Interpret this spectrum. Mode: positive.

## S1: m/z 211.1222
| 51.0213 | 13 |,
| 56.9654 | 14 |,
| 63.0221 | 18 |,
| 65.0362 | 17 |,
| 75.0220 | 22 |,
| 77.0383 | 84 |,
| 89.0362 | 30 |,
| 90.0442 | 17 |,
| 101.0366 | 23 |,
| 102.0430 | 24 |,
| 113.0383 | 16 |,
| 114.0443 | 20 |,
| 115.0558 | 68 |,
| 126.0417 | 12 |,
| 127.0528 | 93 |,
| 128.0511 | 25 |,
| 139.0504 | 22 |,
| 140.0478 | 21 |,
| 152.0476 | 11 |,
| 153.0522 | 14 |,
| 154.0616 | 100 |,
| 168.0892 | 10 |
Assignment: C14H15N2+; most likely C14H14N2 as [M+H]+. No structure assigned. Some main peaks are unassigned, so the spectrum may be mixed. It comes off at 79 s.

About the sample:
Species: Antarctic bacteria
Acquired on: Agilent QTOF
This injection: medium: ISP4; treatment: sodium nitroprusside (SNP)
Project: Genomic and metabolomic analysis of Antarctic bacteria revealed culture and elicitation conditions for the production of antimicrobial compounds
